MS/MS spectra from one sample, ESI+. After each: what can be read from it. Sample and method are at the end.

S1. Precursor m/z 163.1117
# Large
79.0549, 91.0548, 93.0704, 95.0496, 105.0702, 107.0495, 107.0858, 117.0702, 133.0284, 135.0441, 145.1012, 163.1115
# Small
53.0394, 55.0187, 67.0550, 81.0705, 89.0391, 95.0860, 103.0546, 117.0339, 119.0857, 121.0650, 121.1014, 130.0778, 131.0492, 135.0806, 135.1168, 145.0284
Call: Composition C11H15O+; not identified further. Collision energy 27.5.
Fragment ions: 53.0394 = C4H5+; 55.0187 = C3H3O+; 67.0550 = C5H7+ (C6H8O lost); 79.0549 = C6H7+ (C5H8O lost); 81.0705 = C6H9+ (C5H6O lost); 89.0391 = C7H5+ (C4H10O lost); 91.0548 = C7H7+ (C4H8O lost); 93.0704 = C7H9+ (C4H6O lost); 95.0496 = C6H7O+ (C5H8 lost); 95.0860 = C7H11+ (C4H4O lost); 103.0546 = C8H7+ (C3H8O lost); 105.0702 = C8H9+ (C3H6O lost); 107.0495 = C7H7O+ (C4H8 lost); 107.0858 = C8H11+ (C3H4O lost); 117.0702 = C9H9+ (C2H6O lost); 119.0857 = C9H11+ (C2H4O lost); 121.0650 = C8H9O+ (C3H6 lost); 121.1014 = C9H13+ (C2H2O lost); 130.0778 = C10H10+•; 135.0806 = C9H11O+ (C2H4 lost); 135.1168 = C10H15+ (CO lost); 145.1012 = C11H13+ (H2O lost); 163.1115 = C11H15O+ (precursor)

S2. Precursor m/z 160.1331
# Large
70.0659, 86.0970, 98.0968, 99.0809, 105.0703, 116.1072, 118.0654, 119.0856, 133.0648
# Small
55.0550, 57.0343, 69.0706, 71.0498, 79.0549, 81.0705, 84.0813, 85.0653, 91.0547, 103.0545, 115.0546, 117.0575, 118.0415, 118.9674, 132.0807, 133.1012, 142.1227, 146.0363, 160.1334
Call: Composition C8H18NO2+; not identified further. Collision energy 27.5.

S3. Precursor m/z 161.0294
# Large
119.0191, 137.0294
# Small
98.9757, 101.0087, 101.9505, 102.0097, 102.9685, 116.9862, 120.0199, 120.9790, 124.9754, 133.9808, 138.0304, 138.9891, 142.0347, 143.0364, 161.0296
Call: Likely magnesium adduct ion: MgC4H9O5+. Collision energy 27.5.

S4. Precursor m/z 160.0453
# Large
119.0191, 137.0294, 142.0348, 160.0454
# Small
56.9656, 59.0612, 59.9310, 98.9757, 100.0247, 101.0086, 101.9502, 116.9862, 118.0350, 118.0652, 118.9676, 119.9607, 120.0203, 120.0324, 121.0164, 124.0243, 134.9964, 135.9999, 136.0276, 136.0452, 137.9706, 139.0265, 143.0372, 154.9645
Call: Likely magnesium adduct ion: MgC4H10NO4+. Collision energy 27.5.

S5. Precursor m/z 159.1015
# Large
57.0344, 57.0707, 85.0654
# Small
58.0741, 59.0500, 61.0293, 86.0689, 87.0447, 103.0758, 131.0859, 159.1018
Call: Best ion formula, uncertain: C8H15O3+. The call may need more than this one scan. Collision energy 27.5.
Fragment ions: 57.0344 = C3H5O+; 57.0707 = C4H9+; 61.0293 = C2H5O2+ (C6H10O lost); 85.0654 = C5H9O+ (C3H6O2 lost); 103.0758 = C5H11O2+ (C3H4O lost); 159.1018 = C8H15O3+ (precursor)

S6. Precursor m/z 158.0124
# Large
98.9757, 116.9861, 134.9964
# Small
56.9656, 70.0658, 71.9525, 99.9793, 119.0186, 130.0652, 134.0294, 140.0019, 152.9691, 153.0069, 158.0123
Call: Likely calcium adduct ion: CaC4H8NO3+. Collision energy 27.5.

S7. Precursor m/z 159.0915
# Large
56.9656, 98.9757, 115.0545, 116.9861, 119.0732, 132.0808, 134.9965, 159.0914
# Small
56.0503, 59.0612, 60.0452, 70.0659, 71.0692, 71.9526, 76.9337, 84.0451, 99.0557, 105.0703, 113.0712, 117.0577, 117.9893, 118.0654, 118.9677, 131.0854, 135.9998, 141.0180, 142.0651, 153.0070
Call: Likely formula C10H10N2 ([M+H]+, ion C10H11N2+). Some main peaks are unassigned, so the spectrum may be mixed. Collision energy 27.5.

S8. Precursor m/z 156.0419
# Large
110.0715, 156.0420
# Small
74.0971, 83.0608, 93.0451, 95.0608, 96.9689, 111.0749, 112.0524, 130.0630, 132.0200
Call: Low-mass fragments fit 93.0451 C5H5N2+. Formula: undetermined. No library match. Collision energy 27.5.

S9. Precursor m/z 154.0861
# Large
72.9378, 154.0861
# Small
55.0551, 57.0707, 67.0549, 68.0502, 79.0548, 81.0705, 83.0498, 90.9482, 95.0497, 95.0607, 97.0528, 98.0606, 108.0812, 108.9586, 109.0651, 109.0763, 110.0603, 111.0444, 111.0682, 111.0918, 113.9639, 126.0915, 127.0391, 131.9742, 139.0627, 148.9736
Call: Best ion formula, uncertain: C8H12NO2+. The call may need more than this one scan. Collision energy 27.5.

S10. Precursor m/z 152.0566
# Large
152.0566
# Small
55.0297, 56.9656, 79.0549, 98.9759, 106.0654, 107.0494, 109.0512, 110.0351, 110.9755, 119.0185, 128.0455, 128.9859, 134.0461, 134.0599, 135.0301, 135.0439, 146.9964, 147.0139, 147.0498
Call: Composition C5H6N5O+; not identified further. Collision energy 27.5.

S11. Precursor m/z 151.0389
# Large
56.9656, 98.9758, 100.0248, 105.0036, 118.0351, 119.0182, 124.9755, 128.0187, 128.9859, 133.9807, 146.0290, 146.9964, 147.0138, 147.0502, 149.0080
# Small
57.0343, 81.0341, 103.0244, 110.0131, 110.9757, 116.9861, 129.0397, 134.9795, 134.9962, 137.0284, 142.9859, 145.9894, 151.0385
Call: Best ion formula, uncertain: C8H7O3+. Some main peaks are unassigned, so the spectrum may be mixed. Collision energy 27.5.

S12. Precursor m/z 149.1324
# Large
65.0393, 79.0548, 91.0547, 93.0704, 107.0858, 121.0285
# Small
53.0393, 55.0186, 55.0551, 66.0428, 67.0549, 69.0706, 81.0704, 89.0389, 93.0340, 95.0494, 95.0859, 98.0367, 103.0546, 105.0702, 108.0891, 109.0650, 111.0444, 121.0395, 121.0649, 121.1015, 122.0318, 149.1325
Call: Composition C11H17+; not identified further. Collision energy 27.5.
Fragment ions: 53.0393 = C4H5+ (C7H12 lost); 55.0551 = C4H7+ (C7H10 lost); 65.0393 = C5H5+ (C6H12 lost); 67.0549 = C5H7+ (C6H10 lost); 69.0706 = C5H9+ (C6H8 lost); 79.0548 = C6H7+ (C5H10 lost); 81.0704 = C6H9+ (C5H8 lost); 91.0547 = C7H7+ (C4H10 lost); 93.0704 = C7H9+ (C4H8 lost); 95.0859 = C7H11+ (C4H6 lost); 105.0702 = C8H9+ (C3H8 lost); 107.0858 = C8H11+ (C3H6 lost); 121.1015 = C9H13+ (C2H4 lost); 149.1325 = C11H17+ (precursor)

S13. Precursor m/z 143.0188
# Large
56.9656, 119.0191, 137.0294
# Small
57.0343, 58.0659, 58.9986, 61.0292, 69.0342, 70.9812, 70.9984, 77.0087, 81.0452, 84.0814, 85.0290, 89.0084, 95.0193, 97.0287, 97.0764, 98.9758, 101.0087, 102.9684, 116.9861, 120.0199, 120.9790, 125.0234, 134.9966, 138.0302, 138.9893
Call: Likely magnesium adduct ion: MgC4H7O4+. Collision energy 27.5.

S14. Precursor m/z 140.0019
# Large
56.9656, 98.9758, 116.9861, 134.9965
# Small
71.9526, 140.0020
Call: Likely inorganic or metal-containing ion. Collision energy 27.5.

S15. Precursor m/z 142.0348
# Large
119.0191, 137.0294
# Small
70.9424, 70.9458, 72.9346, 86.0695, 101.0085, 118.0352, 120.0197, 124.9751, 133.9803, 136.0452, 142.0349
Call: Likely magnesium adduct ion: MgC4H8NO3+. Collision energy 27.5.

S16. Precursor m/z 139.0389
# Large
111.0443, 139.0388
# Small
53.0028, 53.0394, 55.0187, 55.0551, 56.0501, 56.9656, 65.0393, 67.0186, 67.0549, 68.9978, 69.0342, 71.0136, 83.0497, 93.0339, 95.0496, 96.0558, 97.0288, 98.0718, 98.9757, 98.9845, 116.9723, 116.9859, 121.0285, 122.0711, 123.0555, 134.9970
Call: Likely formula C7H6O3 ([M+H]+, ion C7H7O3+). Collision energy 27.5.
Possible structures for C7H6O3 [M+H]+ (probability): 3,6-dihydroxycyclohepta-2,4,6-trien-1-one, O=c1cc(O)ccc(O)c1 (14%); 6-methyl-4-oxopyran-2-carbaldehyde, Cc1cc(=O)cc(C=O)o1 (10%); 2-ethenyl-3-hydroxypyran-4-one, C=Cc1occc(=O)c1O (6%); 3-ethenyl-4-hydroxypyran-2-one, C=Cc1c(O)ccoc1=O (4%); other (66%)
Fragment ions: 53.0394 = C4H5+ (C3H2O3 lost); 55.0187 = C3H3O+ (C4H4O2 lost); 55.0551 = C4H7+ (C3O3 lost); 65.0393 = C5H5+ (C2H2O3 lost); 67.0186 = C4H3O+ (C3H4O2 lost); 67.0549 = C5H7+ (C2O3 lost); 68.9978 = C3HO2+ (C4H6O lost); 69.0342 = C4H5O+ (C3H2O2 lost); 71.0136 = C3H3O2+ (C4H4O lost); 83.0497 = C5H7O+ (C2O2 lost); 93.0339 = C6H5O+ (CH2O2 lost); 95.0496 = C6H7O+ (CO2 lost); 97.0288 = C5H5O2+ (C2H2O lost); 111.0443 = C6H7O2+ (CO lost); 121.0285 = C7H5O2+ (H2O lost); 139.0388 = C7H7O3+ (precursor)

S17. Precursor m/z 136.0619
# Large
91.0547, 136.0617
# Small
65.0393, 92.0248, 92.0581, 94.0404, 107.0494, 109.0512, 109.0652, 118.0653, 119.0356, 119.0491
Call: Composition C5H6N5+; not identified further. Collision energy 27.5.

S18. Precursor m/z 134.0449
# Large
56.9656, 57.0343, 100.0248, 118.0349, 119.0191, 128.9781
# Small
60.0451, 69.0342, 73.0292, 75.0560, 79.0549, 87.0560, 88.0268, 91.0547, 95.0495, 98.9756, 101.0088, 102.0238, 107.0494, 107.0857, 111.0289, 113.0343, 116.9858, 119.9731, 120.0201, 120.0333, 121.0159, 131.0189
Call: Neutral losses: C2H2O3 to 60.0451. Formula: undetermined. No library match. Collision energy 27.5.

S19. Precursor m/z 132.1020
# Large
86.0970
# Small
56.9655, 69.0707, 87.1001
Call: [M+H]+ of C6H13NO2; a weak lead is Leucine, CC(C)CC(N)C(=O)O or something close to it. Collision energy 27.5.
Possible structures for C6H13NO2 [M+H]+ (probability): Leucine, CC(C)CC(N)C(=O)O (56%); Isoleucine, CCC(C)C(N)C(=O)O (8%); other (36%)
Fragment ions: 86.0970 = C5H12N+ (CH2O2 lost)

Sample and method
Species named by the depositors: Cyperus rotundus
Instrument: Q Exactive
Project: Reference metabolome of Cyperus rotundus, several tissues, redundant spectra removed
